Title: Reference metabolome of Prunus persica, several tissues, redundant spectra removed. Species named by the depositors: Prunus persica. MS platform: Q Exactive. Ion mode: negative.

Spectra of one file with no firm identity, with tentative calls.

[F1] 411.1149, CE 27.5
[117.019,100] (C4H5O4-)
[112.988,79] (C4HO4-)
[73.030,72] (C3H5O2-)
[116.929,69]
[71.014,49] (C3H3O2-)
[173.009,46] (C6H5O6-)
[99.009,40] (C4H3O3-)
[130.087,40]
[96.960,40]
[142.999,31] (C5H3O5-)
[59.014,28] (C2H3O2-)
[115.004,19] (C4H3O4-)
[85.029,13] (C4H5O2-)
[101.024,12] (C4H5O3-)
[129.020,12] (C5H5O4-)
[111.009,10] (C5H3O3-)
[72.993,10] (C2HO3-)
[83.014,9] (C4H3O2-)
[89.025,9] (C3H5O3-)
[313.094,9] (C14H17O8-)
[96.970,8]
[145.015,8] (C5H5O5-)
[87.009,7] (C3H3O3-)
[68.996,6]
[57.035,4] (C3H5O-)
[131.091,4]
[205.036,4]
[55.019,3]
Assignment: Tentative composition C15H23O13-.
Structure candidates for C15H24O13 [M-H]-, most likely first: COCC1OC(C(=O)O)C(OC2OC(C(=O)O)C(OC)C(O)C2O)C(O)C1O, p=7%; CCOC1OC(C(=O)O)C(OC2OC(C(=O)O)C(OC)C(O)C2O)C(O)C1O, p=6%; something else, p=87%

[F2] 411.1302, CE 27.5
[121.030,100] (C7H5O2-)
[135.045,50] (C8H7O2-)
[411.130,20] (C19H23O10- precursor)
[59.014,8] (C2H3O2-)
[71.014,6] (C3H3O2-)
[163.041,5] (C9H7O3-)
[127.040,2]
Assignment: C19H23O10-; most likely C19H24O10 as [M-H]-. No structure assigned.

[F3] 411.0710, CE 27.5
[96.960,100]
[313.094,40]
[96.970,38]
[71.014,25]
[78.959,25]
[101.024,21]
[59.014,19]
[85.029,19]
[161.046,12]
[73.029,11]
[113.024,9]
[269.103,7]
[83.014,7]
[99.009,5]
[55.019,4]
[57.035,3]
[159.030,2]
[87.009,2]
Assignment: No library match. Formula: undetermined. Mass differences fit H3PO4 to 313.094. Small ions: 113.024 C5H5O3-, 101.024 C4H5O3-, 99.009 C4H3O3-, 85.029 C4H5O2-, 83.014 C4H3O2-, 73.029 C3H5O2-, 71.014 C3H3O2-, 59.014 C2H3O2-.

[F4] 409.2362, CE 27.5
[152.996,100] (C3H6O5P-)
[78.959,75] (O3P-)
[409.238,15] (C19H38O7P- precursor)
[96.970,5] (H2O4P-)
[92.101,2]
[255.233,2]
Assignment: Probably LPA 16:0, C19H39O7P, as [M-H]-.

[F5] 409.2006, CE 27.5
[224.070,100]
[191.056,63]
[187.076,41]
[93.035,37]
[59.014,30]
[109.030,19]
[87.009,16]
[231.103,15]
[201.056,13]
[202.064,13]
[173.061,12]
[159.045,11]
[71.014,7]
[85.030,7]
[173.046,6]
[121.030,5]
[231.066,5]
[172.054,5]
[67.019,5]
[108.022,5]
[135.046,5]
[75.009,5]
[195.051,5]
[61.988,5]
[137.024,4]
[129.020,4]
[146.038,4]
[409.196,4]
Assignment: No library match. Ranked ion formulas (unconfirmed): C17H33N2O7S-, score 0.30. Small ions: 109.030 C6H5O2-, 93.035 C6H5O-, 87.009 C3H3O3-, 85.030 C4H5O2-, 71.014 C3H3O2-, 59.014 C2H3O2-. Commonly read as 93.035 (phenolate), though other structures fit.

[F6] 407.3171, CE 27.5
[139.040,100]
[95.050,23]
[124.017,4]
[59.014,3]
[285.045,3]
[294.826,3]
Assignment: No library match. Formula: undetermined. Small ions: 139.040 C7H7O3-, 95.050 C6H7O-.

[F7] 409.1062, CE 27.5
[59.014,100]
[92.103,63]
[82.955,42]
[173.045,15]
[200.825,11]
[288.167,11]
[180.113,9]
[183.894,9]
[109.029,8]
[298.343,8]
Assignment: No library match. Formula: undetermined. Small ions: 109.029 C6H5O2-, 59.014 C2H3O2-.

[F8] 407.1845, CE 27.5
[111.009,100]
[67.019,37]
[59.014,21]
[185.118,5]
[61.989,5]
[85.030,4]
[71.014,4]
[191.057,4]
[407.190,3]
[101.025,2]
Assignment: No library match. Ranked ion formulas (unconfirmed): C17H31N2O7S-, score 0.08. Small ions: 111.009 C5H3O3-, 67.019 C4H3O-, 59.014 C2H3O2-.

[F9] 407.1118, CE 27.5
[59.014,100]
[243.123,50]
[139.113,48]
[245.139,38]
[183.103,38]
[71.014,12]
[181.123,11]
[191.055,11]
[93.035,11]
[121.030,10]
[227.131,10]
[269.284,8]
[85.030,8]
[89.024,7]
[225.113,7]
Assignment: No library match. Formula: undetermined. Small ions: 139.113 C9H15O-, 93.035 C6H5O-, 89.024 C3H5O3-, 85.030 C4H5O2-, 71.014 C3H3O2-, 59.014 C2H3O2-.

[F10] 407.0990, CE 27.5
[111.009,100] (C5H3O3-)
[67.019,36] (C4H3O-)
[59.014,18] (C2H3O2-)
[243.125,6]
[191.057,5] (C7H11O6-)
[183.103,5]
[139.113,4]
[71.014,4]
[101.025,2]
Assignment: Tentative composition C19H19O10-.

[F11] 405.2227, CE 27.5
[405.223,100] (C30H29O- precursor)
[390.199,33] (C29H26O-•)
[375.177,4] (C28H23O-)
[179.980,1]
[188.903,1]
[59.014,1]
[109.992,1]
[139.846,1]
Assignment: Tentative composition C30H29O-.
Structure candidates for C30H30O [M-H]-, most likely first: 2,4,6-tris(1-phenylethyl)phenol, CC(c1ccccc1)c1cc(C(C)c2ccccc2)c(O)c(C(C)c2ccccc2)c1, p=20%; 2-(2,7-ditert-butylpyren-4-yl)phenol, CC(C)(C)c1cc2ccc3cc(C(C)(C)C)cc4c(-c5ccccc5O)cc(c1)c2c34, p=10%; something else, p=70%

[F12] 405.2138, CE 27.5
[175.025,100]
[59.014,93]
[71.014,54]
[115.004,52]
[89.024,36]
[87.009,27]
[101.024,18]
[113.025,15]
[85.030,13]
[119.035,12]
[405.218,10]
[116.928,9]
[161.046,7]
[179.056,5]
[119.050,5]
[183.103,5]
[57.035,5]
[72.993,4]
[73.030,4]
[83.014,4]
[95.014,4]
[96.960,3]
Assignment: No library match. Formula: undetermined. Small ions: 161.046 C6H9O5-, 119.035 C4H7O4-, 115.004 C4H3O4-, 113.025 C5H5O3-, 101.024 C4H5O3-, 89.024 C3H5O3-, 87.009 C3H3O3-, 85.030 C4H5O2-, 71.014 C3H3O2-, 59.014 C2H3O2-. Commonly read as 113.025 (hexuronic acid or hexose fragment), 89.024 (lactate), though other structures fit.

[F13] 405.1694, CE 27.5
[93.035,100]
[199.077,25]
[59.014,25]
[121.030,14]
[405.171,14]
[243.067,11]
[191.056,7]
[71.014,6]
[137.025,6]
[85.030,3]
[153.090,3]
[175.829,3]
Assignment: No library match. Ranked ion formulas (unconfirmed): C25H25O5-, score 0.30. Small ions: 93.035 C6H5O-, 71.014 C3H3O2-, 59.014 C2H3O2-. Commonly read as 93.035 (phenolate), though other structures fit.

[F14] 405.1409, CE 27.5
[177.019,100] (C9H5O4-)
[59.014,67] (C2H3O2-)
[89.024,39] (C3H5O3-)
[71.014,32] (C3H3O2-)
[192.043,28] (C10H8O4-•)
[149.025,20] (C8H5O3-)
[119.035,14] (C4H7O4-)
[101.025,13] (C4H5O3-)
[113.024,12] (C5H5O3-)
[225.078,12] (C11H13O5-)
[85.030,9] (C4H5O2-)
[195.030,8] (C9H7O5-)
[387.129,6] (C17H23O10-)
[210.054,6]
[207.066,6] (C11H11O4-)
[121.030,5] (C7H5O2-)
[179.056,5] (C6H11O6-)
[87.009,4]
[96.960,4]
[88.988,2]
Assignment: [M-H]- of C17H26O11; a weak lead is COc1cc(C(O)C(O)COC2OC(CO)C(O)C(O)C2O)cc(OC)c1O or something close to it.
Structure candidates for C17H26O11 [M-H]-, most likely first: COc1cc(C(O)C(O)COC2OC(CO)C(O)C(O)C2O)cc(OC)c1O, p=16%; something else, p=84%

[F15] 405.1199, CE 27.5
[243.067,100] (C14H11O4-)
[125.025,89] (C6H5O3-)
[151.004,78]
[69.035,72] (C4H5O-)
[242.059,70] (C14H10O4-•)
[107.014,61]
[405.120,40] (C20H21O9- precursor)
[97.030,39] (C5H5O2-)
[135.009,35]
[152.012,34] (C7H4O4-•)
[108.022,34] (C6H4O2-•)
[91.019,18]
[123.009,18]
[153.020,17] (C7H5O4-)
[109.030,13] (C6H5O2-)
[79.019,9] (C5H3O-)
[137.024,9] (C7H5O3-)
[121.030,6] (C7H5O2-)
[95.014,6] (C5H3O2-)
[81.035,6] (C5H5O-)
[59.014,6] (C2H3O2-)
[92.108,4]
[93.035,3]
[163.040,3]
[136.017,3]
[177.020,3]
[71.014,2]
Assignment: [M-H]- of C20H22O9; a weak lead is trichocarpin, O=C(OCc1ccccc1)c1cc(O)ccc1OC1OC(CO)C(O)C(O)C1O or something close to it. Likely class: Organooxygen compounds.
Structure candidates for C20H22O9 [M-H]-, most likely first: trichocarpin, O=C(OCc1ccccc1)c1cc(O)ccc1OC1OC(CO)C(O)C(O)C1O, p=52%; something else, p=48%
